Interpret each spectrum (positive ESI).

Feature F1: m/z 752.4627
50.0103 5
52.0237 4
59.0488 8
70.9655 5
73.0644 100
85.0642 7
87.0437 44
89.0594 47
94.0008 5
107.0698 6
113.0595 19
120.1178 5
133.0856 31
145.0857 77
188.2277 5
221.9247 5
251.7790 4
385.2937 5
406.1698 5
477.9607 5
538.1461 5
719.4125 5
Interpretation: Ranked ion formulas (unconfirmed): C33H70NO17+ (73% of fragment height). By mass alone: 145.0857 C7H13O3+, 133.0856 C6H13O3+, 113.0595 C6H9O2+, 107.0698 C4H11O3+, 89.0594 C4H9O2+, 87.0437 C4H7O2+, 85.0642 C5H9O+, 73.0644 C4H9O+, 59.0488 C3H7O+. Commonly read as 133.0856 (polyethylene glycol unit), 89.0594 (polyethylene glycol unit), though other structures fit. Retention 10.4 min.

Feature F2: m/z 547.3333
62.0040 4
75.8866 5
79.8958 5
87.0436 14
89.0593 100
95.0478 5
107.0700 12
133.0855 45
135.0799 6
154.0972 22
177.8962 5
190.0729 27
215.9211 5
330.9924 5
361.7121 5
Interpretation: By mass alone: 154.0972 C7H12N3O+, 135.0799 C9H11O+, 133.0855 C6H13O3+, 107.0700 C4H11O3+, 89.0593 C4H9O2+, 87.0436 C4H7O2+. Commonly read as 133.0855 (polyethylene glycol unit), 89.0593 (polyethylene glycol unit), though other structures fit. Retention 10.8 min.

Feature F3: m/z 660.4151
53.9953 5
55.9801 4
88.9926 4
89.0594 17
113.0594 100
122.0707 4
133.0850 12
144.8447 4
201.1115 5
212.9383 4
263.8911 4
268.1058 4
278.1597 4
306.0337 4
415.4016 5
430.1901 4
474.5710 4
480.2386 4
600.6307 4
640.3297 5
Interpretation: By mass alone: 113.0594 C6H9O2+, 89.0594 C4H9O2+. Commonly read as 89.0594 (polyethylene glycol unit), though other structures fit. Retention 10.5 min.

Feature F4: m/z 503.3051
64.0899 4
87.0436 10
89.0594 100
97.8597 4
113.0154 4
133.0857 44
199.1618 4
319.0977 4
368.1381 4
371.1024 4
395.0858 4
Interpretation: [M+H]+ of C22H46O12, probably undecaethylene glycol, OCCOCCOCCOCCOCCOCCOCCOCCOCCOCCOCCO. Class: Organooxygen compounds. Confidence 0.85. Retention 11.0 min.
Chance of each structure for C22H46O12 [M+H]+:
- undecaethylene glycol, OCCOCCOCCOCCOCCOCCOCCOCCOCCOCCOCCO, p=0.85
- something else, p=0.15
Peaks:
- 87.0436 C4H7O2+
- 89.0594 C4H9O2+ (*CCOCCO)
- 133.0857 C6H13O3+ (*CCOCCOCCO)

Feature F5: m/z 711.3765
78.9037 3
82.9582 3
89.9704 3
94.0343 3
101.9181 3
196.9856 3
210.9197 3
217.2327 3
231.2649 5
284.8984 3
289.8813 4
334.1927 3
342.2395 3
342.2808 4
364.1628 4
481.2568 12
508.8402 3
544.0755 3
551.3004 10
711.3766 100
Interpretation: The ion is C31H60NaO16+. This ion alone may not settle the call. Retention 10.8 min.

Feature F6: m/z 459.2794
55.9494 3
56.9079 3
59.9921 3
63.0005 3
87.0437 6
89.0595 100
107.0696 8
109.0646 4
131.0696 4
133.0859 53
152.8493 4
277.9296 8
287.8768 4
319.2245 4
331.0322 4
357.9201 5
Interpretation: Likely decaethylene glycol, OCCOCCOCCOCCOCCOCCOCCOCCOCCOCCO or a close isomer (C20H42O11, [M+H]+). Class: Organooxygen compounds. Confidence 0.85. Retention 10.8 min.
Chance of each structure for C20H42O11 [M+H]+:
- decaethylene glycol, OCCOCCOCCOCCOCCOCCOCCOCCOCCOCCO, p=0.44
- something else, p=0.56
Peaks:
- 87.0437 C4H7O2+
- 89.0595 C4H9O2+
- 107.0696 C4H11O3+
- 133.0859 C6H13O3+

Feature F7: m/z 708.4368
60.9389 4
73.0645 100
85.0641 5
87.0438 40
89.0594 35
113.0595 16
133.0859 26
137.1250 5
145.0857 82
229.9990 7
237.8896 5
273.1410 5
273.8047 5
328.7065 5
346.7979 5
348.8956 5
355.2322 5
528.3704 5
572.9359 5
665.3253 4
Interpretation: By mass alone: 145.0857 C7H13O3+, 133.0859 C6H13O3+, 113.0595 C6H9O2+, 89.0594 C4H9O2+, 87.0438 C4H7O2+, 73.0645 C4H9O+. Commonly read as 133.0859 (polyethylene glycol unit), 89.0594 (polyethylene glycol unit), though other structures fit. Retention 10.2 min.

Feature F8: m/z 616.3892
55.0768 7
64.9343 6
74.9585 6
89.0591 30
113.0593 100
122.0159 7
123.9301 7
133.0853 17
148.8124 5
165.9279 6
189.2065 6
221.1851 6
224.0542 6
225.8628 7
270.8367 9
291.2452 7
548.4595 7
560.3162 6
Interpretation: Ion formula probably C28H58NO13+. Confidence 0.59. Retention 10.3 min.
Peaks:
- 89.0591 C4H9O2+
- 113.0593 C6H9O2+
- 133.0853 C6H13O3+
- 224.0542 C10H10NO5+

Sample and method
Source given for the study: environmental samples
Acquired on: Q Exactive
Preparation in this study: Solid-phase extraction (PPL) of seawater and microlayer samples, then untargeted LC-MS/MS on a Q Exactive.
Material: sea surface microlayer
Setting: seaspray mesocosm
Extract: solid-phase extraction (PPL)
Data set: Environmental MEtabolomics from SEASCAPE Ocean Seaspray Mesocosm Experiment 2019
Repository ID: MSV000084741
